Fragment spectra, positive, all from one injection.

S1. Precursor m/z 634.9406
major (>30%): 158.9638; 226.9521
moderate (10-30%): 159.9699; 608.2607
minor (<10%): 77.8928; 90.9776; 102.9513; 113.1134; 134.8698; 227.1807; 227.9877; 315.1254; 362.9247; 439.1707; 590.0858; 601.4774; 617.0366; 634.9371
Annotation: Likely inorganic or metal-containing ion. A better scan would help confirm this. It comes off at 9.6 min.

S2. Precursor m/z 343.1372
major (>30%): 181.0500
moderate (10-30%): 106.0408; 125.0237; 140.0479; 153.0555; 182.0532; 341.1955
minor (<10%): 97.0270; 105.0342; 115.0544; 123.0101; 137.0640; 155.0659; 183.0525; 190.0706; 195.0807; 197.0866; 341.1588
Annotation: Ion C16H23O8+, likely [M+H]+ of C16H22O8; structure open. A better scan would help confirm this. It comes off at 3.2 min.

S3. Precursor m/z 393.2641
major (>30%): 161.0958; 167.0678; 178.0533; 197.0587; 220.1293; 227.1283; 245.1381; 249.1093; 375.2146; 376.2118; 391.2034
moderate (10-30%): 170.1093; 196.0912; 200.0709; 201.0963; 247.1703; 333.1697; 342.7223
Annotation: Fragment formulas: 245.1381 C12H21O5+, 227.1283 C12H19O4+, 161.0958 C11H13O+. Ion formula probably C23H37O5+. It comes off at 3.9 min.

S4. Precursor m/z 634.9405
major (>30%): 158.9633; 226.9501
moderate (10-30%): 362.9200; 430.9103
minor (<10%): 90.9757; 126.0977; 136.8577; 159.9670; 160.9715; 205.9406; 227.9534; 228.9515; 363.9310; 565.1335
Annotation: Likely inorganic or metal-containing ion. It comes off at 9.6 min.

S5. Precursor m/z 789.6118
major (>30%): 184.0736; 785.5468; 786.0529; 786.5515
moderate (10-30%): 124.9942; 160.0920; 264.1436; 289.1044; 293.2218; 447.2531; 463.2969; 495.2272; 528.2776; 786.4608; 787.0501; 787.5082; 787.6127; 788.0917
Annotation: Ion formula probably C43H86N2O8P+. It comes off at 7.1 min.

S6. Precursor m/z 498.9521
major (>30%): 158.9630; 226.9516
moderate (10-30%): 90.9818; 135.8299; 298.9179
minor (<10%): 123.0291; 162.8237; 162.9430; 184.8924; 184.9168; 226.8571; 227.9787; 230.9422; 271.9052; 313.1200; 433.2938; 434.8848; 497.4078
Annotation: Likely inorganic or metal-containing ion. It comes off at 9.6 min.

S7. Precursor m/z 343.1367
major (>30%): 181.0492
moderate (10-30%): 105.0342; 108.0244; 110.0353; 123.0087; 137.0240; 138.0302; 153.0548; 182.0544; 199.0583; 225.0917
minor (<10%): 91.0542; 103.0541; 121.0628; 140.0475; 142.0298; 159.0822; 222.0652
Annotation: Ion C16H23O8+, likely [M+H]+ of C16H22O8; structure open. A better scan would help confirm this. It comes off at 3.2 min.

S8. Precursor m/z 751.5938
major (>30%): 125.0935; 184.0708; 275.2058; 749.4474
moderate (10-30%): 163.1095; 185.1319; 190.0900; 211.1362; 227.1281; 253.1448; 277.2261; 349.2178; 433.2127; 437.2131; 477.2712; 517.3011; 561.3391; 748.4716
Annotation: Ion formula probably C40H84N2O8P+. It comes off at 6.2 min.

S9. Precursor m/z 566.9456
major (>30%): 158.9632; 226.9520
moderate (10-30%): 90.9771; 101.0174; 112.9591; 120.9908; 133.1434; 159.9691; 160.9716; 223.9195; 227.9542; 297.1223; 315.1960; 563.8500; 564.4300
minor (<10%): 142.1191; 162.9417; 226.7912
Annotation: Likely inorganic or metal-containing ion. It comes off at 9.6 min.

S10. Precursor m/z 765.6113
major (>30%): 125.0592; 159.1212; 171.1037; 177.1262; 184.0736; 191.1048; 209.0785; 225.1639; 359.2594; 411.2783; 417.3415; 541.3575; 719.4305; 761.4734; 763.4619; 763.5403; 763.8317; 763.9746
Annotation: Tentatively the lipid PC 33:0 (C41H82NO8P, [M+NH4]+). It comes off at 6.8 min.

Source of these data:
Source given for the study: LapTop
Acquired on: maXis
Study design: 47 runs from 96-well plate positions, measured on a maXis instrument.
Study: LapTop v2
MassIVE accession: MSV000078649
